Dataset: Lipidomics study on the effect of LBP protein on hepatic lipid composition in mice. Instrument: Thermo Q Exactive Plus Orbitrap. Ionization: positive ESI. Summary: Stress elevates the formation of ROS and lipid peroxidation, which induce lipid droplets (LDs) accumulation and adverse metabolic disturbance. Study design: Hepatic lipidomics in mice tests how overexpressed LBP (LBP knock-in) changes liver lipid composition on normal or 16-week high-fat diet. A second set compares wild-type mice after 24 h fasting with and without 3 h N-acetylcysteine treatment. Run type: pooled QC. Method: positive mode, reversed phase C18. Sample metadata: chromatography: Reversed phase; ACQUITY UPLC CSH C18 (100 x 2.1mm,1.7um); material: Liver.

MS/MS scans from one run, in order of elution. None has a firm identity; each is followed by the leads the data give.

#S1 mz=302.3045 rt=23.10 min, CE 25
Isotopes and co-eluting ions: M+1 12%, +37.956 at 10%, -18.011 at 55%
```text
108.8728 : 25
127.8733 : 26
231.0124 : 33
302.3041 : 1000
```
Best ion formula, uncertain: C18H40NO2+.

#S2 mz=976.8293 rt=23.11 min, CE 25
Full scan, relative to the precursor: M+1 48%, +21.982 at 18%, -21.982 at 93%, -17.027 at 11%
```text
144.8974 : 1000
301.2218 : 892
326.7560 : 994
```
Best ion formula, uncertain: C63H110NO6+. A better scan would help confirm this.

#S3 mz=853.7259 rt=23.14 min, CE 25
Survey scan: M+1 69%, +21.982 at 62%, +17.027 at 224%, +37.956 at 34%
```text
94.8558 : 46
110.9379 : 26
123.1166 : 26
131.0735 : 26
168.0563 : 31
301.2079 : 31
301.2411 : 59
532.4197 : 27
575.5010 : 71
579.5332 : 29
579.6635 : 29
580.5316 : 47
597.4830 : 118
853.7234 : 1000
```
Ion formula C53H98NaO6+; adduct and structure open. A better scan would help confirm this.

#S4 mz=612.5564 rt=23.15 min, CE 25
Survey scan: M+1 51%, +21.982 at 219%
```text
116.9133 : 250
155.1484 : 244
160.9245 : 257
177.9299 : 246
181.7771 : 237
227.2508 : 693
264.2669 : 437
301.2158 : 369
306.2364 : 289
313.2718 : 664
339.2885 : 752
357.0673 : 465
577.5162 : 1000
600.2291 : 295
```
Best ion formula, uncertain: C37H74NO5+.

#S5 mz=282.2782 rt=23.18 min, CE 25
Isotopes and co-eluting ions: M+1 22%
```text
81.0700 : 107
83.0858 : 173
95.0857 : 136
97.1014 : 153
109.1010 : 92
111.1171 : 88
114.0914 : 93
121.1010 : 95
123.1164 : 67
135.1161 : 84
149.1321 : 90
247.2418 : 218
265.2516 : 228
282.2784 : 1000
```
Neutral losses: NH3 to 265.2516, H2O + NH3 to 247.2418. Ion formula C18H36NO+; adduct and structure open. Estimated probability 1.00.

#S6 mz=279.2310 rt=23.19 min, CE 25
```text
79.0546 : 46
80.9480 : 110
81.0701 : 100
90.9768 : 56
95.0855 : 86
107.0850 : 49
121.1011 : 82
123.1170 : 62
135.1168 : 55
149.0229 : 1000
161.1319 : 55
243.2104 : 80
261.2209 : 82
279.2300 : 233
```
Ion formula C18H31O2+; adduct and structure open. The spectrum may be mixed.

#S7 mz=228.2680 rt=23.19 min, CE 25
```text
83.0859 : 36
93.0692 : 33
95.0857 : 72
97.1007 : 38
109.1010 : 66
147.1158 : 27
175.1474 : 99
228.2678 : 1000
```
Best ion formula, uncertain: C15H34N+. A better scan would help confirm this. The spectrum may be mixed.

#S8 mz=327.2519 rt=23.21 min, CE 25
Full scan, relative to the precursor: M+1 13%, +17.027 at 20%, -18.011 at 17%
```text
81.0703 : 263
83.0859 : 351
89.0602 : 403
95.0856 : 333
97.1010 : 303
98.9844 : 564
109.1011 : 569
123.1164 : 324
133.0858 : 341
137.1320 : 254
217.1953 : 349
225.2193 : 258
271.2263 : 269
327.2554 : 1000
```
Best ion formula, uncertain: C19H35O4+. Estimated probability 0.81.

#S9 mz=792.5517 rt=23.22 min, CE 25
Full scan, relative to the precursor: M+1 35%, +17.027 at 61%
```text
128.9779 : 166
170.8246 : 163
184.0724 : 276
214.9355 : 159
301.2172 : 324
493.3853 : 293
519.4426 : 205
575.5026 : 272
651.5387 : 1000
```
Peaks explained: 651.5387 C43H71O4+, 301.2172 C20H29O2+. Best ion formula, uncertain: C45H79NO8P+. Likely class: Glycerophospholipids. Estimated probability 0.81.

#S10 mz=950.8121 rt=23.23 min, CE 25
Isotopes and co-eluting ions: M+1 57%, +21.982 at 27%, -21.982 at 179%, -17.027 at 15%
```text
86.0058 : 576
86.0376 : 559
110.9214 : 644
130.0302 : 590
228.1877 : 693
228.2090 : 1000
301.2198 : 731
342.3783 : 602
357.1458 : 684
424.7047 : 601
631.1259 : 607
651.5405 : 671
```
Best ion formula, uncertain: C61H108NO6+. A better scan would help confirm this.

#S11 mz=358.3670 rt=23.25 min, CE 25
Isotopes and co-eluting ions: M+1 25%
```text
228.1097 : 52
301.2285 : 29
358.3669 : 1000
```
Best ion formula, uncertain: C22H48NO2+. A better scan would help confirm this.

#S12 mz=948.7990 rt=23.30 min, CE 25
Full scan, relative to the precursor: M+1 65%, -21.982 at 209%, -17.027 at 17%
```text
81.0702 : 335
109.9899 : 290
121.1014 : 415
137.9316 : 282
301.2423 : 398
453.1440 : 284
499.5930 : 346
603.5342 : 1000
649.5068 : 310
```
Best ion formula, uncertain: C59H107NNaO6+. Another ion of the same compound would help confirm this. Estimated probability 0.81.

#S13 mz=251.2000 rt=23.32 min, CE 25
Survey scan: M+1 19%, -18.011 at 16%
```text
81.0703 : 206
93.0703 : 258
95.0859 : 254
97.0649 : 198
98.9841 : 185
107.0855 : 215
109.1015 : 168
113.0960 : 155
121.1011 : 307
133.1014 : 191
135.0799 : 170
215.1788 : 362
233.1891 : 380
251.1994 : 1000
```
Neutral losses: 2 H2O to 215.1788. Fragments with one fitting formula: 121.1011 C9H13+, 107.0855 C8H11+, 95.0859 C7H11+, 93.0703 C7H9+, 81.0703 C6H9+.

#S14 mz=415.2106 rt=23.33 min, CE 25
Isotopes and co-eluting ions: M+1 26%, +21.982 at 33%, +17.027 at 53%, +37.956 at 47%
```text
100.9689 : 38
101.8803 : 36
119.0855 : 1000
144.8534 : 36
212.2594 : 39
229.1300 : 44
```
Best ion formula, uncertain: C24H31O6+. Estimated probability 0.72.
Possible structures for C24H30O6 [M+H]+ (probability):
  Dimethyldibenzylidene sorbitol, Cc1ccc(C2OC3COC(c4ccc(C)c(C)c4)OC3C(C(O)CO)O2)cc1C: 0.16
  CCc1ccc(C2OC3COC(c4ccc(CC)cc4)OC3C(C(O)CO)O2)cc1: 0.07
  something else: 0.77

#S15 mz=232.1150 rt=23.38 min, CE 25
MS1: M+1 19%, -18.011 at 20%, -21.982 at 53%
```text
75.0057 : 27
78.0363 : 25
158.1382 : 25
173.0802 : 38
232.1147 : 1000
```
Best ion formula, uncertain: C8H19NNaO5+. Another ion of the same compound would help confirm this.

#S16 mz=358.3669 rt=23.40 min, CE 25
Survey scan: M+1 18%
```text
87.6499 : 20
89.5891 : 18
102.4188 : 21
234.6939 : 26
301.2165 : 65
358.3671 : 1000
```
Best ion formula, uncertain: C22H48NO2+. A better scan would help confirm this.

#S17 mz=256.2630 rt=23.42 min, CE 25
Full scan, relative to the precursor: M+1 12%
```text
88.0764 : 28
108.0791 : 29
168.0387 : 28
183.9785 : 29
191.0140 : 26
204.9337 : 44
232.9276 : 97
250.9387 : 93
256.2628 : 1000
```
Best ion formula, uncertain: C16H34NO+. The call may need more than this one scan.

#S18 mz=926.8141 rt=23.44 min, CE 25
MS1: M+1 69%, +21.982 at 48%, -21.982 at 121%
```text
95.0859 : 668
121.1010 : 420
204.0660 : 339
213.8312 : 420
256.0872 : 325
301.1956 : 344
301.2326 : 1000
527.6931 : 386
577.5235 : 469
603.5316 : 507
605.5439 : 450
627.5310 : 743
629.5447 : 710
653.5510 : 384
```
Ion formula C59H108NO6+; adduct and structure open.

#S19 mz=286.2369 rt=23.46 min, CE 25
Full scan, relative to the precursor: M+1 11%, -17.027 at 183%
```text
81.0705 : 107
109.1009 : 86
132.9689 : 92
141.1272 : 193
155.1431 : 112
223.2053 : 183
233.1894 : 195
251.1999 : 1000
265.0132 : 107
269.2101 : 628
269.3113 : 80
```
Neutral losses: H2O + NH3 to 251.1999. Ion C16H32NO3+, likely [M+NH4]+ of C16H28O3; structure open. Estimated probability 0.84.

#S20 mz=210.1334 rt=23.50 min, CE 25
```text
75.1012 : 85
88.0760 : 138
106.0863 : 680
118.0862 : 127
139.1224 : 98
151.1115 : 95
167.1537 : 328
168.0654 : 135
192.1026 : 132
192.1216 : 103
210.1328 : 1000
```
[M+H]+ of C8H19NO5; best candidate, uncertain: bis-tris, OCCN(CCO)C(CO)(CO)CO. The spectrum may be mixed.

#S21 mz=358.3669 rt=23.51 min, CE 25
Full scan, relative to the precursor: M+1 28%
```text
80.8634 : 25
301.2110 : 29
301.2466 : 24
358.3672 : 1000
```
Best ion formula, uncertain: C22H48NO2+. A better scan would help confirm this.

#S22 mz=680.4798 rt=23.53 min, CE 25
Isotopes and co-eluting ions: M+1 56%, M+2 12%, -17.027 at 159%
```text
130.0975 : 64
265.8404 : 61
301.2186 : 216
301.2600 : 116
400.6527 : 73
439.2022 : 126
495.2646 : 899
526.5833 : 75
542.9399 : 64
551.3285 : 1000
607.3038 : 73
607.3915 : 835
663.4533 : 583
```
[M+NH4]+ of C42H63O4P; probably Tris(2,4-di-tert-butylphenyl)phosphate, CC(C)(C)c1ccc(OP(=O)(Oc2ccc(C(C)(C)C)cc2C(C)(C)C)Oc2ccc(C(C)(C)C)cc2C(C)(C)C)c(C(C)(C)C)c1 or a near isomer. Estimated probability 0.75.
Possible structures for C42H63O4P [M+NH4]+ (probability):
  Tris(2,4-di-tert-butylphenyl)phosphate, CC(C)(C)c1ccc(OP(=O)(Oc2ccc(C(C)(C)C)cc2C(C)(C)C)Oc2ccc(C(C)(C)C)cc2C(C)(C)C)c(C(C)(C)C)c1: 0.36
  tris(3,5-ditert-butylphenyl) phosphate, CC(C)(C)c1cc(OP(=O)(Oc2cc(C(C)(C)C)cc(C(C)(C)C)c2)Oc2cc(C(C)(C)C)cc(C(C)(C)C)c2)cc(C(C)(C)C)c1: 0.04
  something else: 0.60

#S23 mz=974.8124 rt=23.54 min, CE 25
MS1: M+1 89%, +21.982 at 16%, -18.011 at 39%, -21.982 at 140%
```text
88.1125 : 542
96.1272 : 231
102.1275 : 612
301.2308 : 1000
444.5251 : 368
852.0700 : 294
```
Best ion formula, uncertain: C63H108NO6+. A better scan would help confirm this. Much of the strong signal is not assigned to this ion.

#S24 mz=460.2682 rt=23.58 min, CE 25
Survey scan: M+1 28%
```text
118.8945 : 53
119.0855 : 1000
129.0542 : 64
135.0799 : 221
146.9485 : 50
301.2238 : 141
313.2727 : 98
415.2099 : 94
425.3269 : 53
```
Best ion formula, uncertain: C26H38NO6+. A better scan would help confirm this. Estimated probability 0.85.

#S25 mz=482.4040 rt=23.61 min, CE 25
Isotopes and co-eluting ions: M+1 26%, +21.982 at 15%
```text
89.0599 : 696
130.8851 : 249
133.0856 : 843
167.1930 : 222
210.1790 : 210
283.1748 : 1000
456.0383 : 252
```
Tentatively CCCCCCCCCCCCCOCCOCCOCCOCCOCCOCCO or a related isomer (C25H52O7, [M+NH4]+). Likely class: Organooxygen compounds. Estimated probability 0.51.
Possible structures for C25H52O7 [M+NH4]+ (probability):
  CCCCCCCCCCCCCOCCOCCOCCOCCOCCOCCO: 0.30
  something else: 0.70

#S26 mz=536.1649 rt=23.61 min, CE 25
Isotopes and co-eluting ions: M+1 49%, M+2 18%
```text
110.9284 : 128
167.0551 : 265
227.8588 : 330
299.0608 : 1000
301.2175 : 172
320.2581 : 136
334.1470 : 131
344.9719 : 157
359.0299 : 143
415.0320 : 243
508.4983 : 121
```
Reads as siloxane background ion. Estimated probability 0.95.

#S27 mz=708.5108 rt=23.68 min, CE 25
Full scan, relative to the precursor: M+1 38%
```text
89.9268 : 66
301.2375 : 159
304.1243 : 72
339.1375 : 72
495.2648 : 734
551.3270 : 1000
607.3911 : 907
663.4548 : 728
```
Neutral losses: C2H7N to 663.4548. Candidate ion formulas, none certain: C44H71NO4P+ (score 0.15, explains 95%).

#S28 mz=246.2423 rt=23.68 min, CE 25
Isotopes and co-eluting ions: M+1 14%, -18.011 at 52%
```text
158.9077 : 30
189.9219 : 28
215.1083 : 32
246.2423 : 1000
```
Best ion formula, uncertain: C14H32NO2+.

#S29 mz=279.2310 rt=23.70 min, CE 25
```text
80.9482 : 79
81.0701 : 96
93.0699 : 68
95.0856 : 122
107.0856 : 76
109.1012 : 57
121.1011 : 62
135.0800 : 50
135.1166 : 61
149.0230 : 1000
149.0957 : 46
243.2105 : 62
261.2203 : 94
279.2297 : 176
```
Fragments: 243.2105 C18H27+, 121.1011 C9H13+, 107.0856 C8H11+, 95.0856 C7H11+, 93.0699 C7H9+, 81.0701 C6H9+. Ion formula C18H31O2+; adduct and structure open. The spectrum may be mixed.
